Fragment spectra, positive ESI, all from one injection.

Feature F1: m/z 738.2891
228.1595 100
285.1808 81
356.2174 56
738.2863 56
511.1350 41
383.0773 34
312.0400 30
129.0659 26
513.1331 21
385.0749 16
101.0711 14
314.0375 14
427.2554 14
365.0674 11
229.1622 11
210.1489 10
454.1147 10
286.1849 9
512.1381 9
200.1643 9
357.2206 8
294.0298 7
Fragments with one fitting formula: 129.0659 C5H9N2O2+, 101.0711 C4H9N2O+. No formula scored well. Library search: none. RT 481 s.

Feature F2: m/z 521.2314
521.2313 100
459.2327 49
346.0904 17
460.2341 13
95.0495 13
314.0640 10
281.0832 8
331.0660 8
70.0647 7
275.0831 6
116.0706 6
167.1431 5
Fragments with one fitting formula: 167.1431 C11H19O+, 116.0706 C5H10NO2+, 95.0495 C6H7O+, 70.0647 C4H8N+. No formula scored well. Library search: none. RT 469 s.

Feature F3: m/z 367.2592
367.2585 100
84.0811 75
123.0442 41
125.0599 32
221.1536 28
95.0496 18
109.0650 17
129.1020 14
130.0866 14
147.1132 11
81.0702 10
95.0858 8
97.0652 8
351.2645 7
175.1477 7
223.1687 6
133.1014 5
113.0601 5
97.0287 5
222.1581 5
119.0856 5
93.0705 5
Likely formula C20H34N2O4 ([M+H]+, ion C20H35N2O4+). RT 490 s.
Peak formulas, by exact mass: 81.0702: C6H9+ | 84.0811: C5H10N+ | 93.0705: C7H9+ | 95.0496: C6H7O+ | 95.0858: C7H11+ | 97.0287: C5H5O2+ | 97.0652: C6H9O+ | 109.0650: C7H9O+ | 113.0601: C6H9O2+ | 119.0856: C9H11+ | 123.0442: C7H7O2+ | 125.0599: C7H9O2+ | 129.1020: C6H13N2O+ | 130.0866: C6H12NO2+ | 133.1014: C10H13+ | 147.1132: C6H15N2O2+ | 175.1477: C13H19+ | 221.1536: C14H21O2+ | 223.1687: C14H23O2+ | 367.2585: precursor

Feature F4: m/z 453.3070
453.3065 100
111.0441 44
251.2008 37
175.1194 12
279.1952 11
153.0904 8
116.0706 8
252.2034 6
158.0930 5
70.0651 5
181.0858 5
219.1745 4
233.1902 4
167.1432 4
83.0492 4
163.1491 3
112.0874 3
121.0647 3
Ranked ion formulas (unconfirmed): C23H41N4O5+ 0.56. If right, neutral C23H40N4O5, [M+H]+. Assuming C23H41N4O5+: peaks explained: 279.1952 C17H27O3+, 251.2008 C16H27O2+, 233.1902 C16H25O+, 219.1745 C15H23O+, 181.0858 C10H13O3+, 175.1194 C6H15N4O2+, 167.1432 C11H19O+, 158.0930 C6H12N3O2+, 153.0904 C9H13O2+, 121.0647 C8H9O+, 116.0706 C5H10NO2+, 112.0874 C5H10N3+, 111.0441 C6H7O2+, 83.0492 C5H7O+, 70.0651 C4H8N+. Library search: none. RT 517 s.

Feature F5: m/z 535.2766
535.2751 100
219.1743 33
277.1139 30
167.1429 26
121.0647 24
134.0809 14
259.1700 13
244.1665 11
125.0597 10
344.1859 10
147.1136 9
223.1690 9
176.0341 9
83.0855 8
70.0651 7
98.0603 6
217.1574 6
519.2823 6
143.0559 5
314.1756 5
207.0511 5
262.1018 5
Fragments with one fitting formula: 167.1429 C11H19O+, 134.0809 C5H12NO3+, 125.0597 C7H9O2+, 121.0647 C8H9O+, 98.0603 C5H8NO+, 83.0855 C6H11+, 70.0651 C4H8N+. Ranked ion formulas (unconfirmed): C26H39N4O8+ 0.22. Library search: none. RT 485 s.

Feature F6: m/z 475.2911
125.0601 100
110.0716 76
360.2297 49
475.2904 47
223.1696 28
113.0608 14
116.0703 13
Fragments with one fitting formula: 125.0601 C7H9O2+, 116.0703 C5H10NO2+. Ranked ion formulas (unconfirmed): C25H39N4O5+ 0.18. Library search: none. RT 502 s.

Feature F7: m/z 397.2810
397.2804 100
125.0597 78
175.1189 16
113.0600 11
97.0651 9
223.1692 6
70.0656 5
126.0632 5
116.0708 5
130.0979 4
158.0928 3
Fragments with one fitting formula: 125.0597 C7H9O2+, 116.0708 C5H10NO2+, 113.0600 C6H9O2+, 97.0651 C6H9O+, 70.0656 C4H8N+. Ranked ion formulas (unconfirmed): C20H37N4O4+ 0.28. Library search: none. RT 483 s.

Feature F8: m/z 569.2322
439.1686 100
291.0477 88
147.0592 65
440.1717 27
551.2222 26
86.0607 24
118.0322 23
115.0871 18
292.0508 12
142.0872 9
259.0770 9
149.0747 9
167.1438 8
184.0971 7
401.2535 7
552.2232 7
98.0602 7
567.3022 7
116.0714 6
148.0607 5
Precursor loses H2O to 551.2222. Fragments with one fitting formula: 115.0871 C5H11N2O+, 98.0602 C5H8NO+, 86.0607 C4H8NO+. Ranked ion formulas (unconfirmed): C30H37N2O7S+ 0.14. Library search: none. RT 477 s.

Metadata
Organism or sample type: Burkholderia
Mass spectrometer: impact
Extract: solid-phase extraction
Medium: LB
Strain: Burkholderia multivorans CF-1
Time: 24 h
Project: Burkholderia trimethoprim LB
Keywords: Burkholderia, Trimethoprim
